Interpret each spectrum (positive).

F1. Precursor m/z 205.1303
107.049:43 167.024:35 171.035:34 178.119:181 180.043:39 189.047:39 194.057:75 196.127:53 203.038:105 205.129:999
Ion formula C10H18N2NaO+; adduct and structure open. This scan alone may not settle the call. RT 195 s.

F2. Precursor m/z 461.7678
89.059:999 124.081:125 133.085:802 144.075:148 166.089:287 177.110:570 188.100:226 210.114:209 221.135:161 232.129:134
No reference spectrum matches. No confident formula. Small ions: 144.075 C5H10N3O2+, 89.059 C4H9O2+. Often a marker: 89.059 (polyethylene glycol unit); isomers are possible. RT 201 s.

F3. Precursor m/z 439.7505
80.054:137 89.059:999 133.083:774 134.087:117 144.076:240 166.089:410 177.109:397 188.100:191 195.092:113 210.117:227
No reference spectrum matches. No confident formula. Small ions: 89.059 C4H9O2+. Often a marker: 89.059 (polyethylene glycol unit); isomers are possible. RT 199 s.

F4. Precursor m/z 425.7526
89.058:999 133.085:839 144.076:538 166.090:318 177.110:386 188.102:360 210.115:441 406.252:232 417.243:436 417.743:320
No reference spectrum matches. No confident formula. Small ions: 144.076 C5H10N3O2+, 89.058 C4H9O2+. Often a marker: 89.058 (polyethylene glycol unit); isomers are possible. RT 195 s.

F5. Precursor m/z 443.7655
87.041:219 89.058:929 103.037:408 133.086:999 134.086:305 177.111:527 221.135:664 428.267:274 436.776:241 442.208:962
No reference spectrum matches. No confident formula. Small ions: 133.086 C6H13O3+. Often a marker: 133.086 (polyethylene glycol unit); isomers are possible. RT 200 s.

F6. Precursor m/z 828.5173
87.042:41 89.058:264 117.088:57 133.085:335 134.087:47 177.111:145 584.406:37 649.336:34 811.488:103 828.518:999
Main product ions: 811.488 C36H75O19+, 177.111 C8H17O4+, 133.085 C6H13O3+. Likely OCCOCCOCCOCCOCCOCCOCCOCCOCCOCCOCCOCCOCCOCCOCCOCCOCCOCCO (C36H74O19, [M+NH4]+). RT 196 s.
Structure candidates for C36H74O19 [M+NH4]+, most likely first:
- OCCOCCOCCOCCOCCOCCOCCOCCOCCOCCOCCOCCOCCOCCOCCOCCOCCOCCO: 0.71
- not listed: 0.29

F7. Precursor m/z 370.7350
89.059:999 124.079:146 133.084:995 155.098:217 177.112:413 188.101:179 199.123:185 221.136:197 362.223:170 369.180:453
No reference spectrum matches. No confident formula. Small ions: 89.059 C4H9O2+. Often a marker: 89.059 (polyethylene glycol unit); isomers are possible. RT 189 s.

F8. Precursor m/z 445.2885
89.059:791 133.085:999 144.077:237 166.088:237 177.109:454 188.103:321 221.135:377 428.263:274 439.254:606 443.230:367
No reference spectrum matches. No confident formula. Neutral losses: NH3 to 428.263. Small ions: 89.059 C4H9O2+. Often a marker: 89.059 (polyethylene glycol unit); isomers are possible. RT 199 s.

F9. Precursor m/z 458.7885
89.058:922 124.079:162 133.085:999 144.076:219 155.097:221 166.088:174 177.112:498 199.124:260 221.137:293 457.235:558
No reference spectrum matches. No confident formula. Small ions: 144.076 C5H10N3O2+. RT 201 s.

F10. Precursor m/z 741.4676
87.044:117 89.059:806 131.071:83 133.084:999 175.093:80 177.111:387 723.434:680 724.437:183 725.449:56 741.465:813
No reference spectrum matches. No confident formula. Small ions: 131.071 C6H11O3+, 89.059 C4H9O2+, 87.044 C4H7O2+. Often a marker: 89.059 (polyethylene glycol unit); isomers are possible. RT 189 s.

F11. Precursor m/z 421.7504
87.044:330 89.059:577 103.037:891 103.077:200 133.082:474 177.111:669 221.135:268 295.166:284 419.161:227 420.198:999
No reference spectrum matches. No confident formula. Small ions: 89.059 C4H9O2+, 87.044 C4H7O2+. Often a marker: 89.059 (polyethylene glycol unit); isomers are possible. RT 198 s.

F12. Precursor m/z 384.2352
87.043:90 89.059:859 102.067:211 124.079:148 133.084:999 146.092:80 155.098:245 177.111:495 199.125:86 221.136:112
Ion formula probably C20H34NO6+. This scan alone may not settle the call. RT 194 s.

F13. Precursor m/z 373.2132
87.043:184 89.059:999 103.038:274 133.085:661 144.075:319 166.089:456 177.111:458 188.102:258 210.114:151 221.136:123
Reads as magnesium adduct ion (MgC11H33N4O8+). RT 189 s.

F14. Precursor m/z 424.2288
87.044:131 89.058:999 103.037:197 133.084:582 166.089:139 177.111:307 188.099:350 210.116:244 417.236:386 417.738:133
Reads as magnesium adduct ion (MgC16H37N4O5Cl+). RT 197 s.

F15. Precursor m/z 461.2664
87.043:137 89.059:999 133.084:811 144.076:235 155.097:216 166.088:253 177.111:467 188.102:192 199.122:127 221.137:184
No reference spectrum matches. No confident formula. Small ions: 144.076 C5H10N3O2+, 89.059 C4H9O2+, 87.043 C4H7O2+. Often a marker: 89.059 (polyethylene glycol unit); isomers are possible. RT 202 s.

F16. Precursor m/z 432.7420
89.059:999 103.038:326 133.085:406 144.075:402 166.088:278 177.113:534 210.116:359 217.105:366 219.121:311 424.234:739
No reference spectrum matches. No confident formula. Small ions: 103.038 C4H7O3+, 89.059 C4H9O2+. Often a marker: 89.059 (polyethylene glycol unit); isomers are possible. RT 198 s.

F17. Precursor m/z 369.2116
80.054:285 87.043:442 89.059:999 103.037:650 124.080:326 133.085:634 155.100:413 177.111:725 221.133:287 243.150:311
Reads as magnesium adduct ion (MgC15H36NO5Cl+). RT 192 s.

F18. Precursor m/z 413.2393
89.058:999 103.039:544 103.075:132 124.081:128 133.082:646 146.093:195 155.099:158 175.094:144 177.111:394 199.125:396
Ion formula probably C18H37O10+. This scan alone may not settle the call. Much of the strong signal is not assigned to this ion. RT 198 s.

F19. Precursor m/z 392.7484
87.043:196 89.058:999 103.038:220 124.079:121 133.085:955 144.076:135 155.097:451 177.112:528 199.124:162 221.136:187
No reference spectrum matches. No confident formula. Small ions: 144.076 C5H10N3O2+, 103.038 C4H7O3+, 87.043 C4H7O2+. RT 194 s.

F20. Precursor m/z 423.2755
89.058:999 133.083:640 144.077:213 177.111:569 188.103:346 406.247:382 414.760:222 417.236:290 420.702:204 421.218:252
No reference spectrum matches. No confident formula. Neutral losses: NH3 to 406.247. RT 196 s.

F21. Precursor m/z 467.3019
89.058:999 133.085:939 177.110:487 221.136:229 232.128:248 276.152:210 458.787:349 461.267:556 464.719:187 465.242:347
Ion formula probably C26H43O7+. This scan alone may not settle the call. Much of the strong signal is not assigned to this ion. RT 201 s.

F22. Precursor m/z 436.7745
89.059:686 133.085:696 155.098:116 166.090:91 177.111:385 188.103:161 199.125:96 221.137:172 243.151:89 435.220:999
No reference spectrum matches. No confident formula. Small ions: 89.059 C4H9O2+. Often a marker: 89.059 (polyethylene glycol unit); isomers are possible. RT 197 s.

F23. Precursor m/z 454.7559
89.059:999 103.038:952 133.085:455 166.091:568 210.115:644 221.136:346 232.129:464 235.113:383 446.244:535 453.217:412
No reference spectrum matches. No confident formula. Small ions: 103.038 C4H7O3+, 89.059 C4H9O2+. Often a marker: 89.059 (polyethylene glycol unit); isomers are possible. RT 200 s.

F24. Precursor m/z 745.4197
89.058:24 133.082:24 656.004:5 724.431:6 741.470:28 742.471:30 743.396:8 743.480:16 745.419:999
Ion formula probably C32H66NaO17+. This scan alone may not settle the call. RT 191 s.

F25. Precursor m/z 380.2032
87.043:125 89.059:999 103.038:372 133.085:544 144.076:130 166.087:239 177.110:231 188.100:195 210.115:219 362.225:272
Reads as magnesium adduct ion (MgC17H30N3O5+). RT 192 s.

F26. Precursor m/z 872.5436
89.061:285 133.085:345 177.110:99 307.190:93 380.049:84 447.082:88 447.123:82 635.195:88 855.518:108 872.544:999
Main product ions: 855.518 C38H79O20+, 307.190 C18H27O4+, 133.085 C6H13O3+. Ion formula probably C38H82NO20+. RT 200 s.

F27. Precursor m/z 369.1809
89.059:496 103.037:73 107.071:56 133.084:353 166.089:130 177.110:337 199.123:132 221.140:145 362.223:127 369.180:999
Ion formula C21H25N2O4+; adduct and structure open. This scan alone may not settle the call. RT 188 s.

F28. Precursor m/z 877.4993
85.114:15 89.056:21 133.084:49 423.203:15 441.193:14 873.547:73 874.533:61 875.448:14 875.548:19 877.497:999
Ion formula probably C38H78NaO20+. This ion alone may not settle the call. RT 199 s.

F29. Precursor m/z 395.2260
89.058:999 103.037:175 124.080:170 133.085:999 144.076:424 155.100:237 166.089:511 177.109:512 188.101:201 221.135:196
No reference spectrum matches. No confident formula. Small ions: 144.076 C5H10N3O2+. RT 193 s.

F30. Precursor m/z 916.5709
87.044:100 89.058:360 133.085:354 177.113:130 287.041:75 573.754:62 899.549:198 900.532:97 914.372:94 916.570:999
Peaks explained: 177.113 C8H17O4+, 133.085 C6H13O3+. Ion formula probably C40H86NO21+. RT 201 s.

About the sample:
Species: Homo sapiens
MS platform: maXis
Study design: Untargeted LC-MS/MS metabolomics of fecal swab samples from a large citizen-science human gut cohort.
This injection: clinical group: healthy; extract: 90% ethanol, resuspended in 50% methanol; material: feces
Project: AmericanGut3K dataset
Accession: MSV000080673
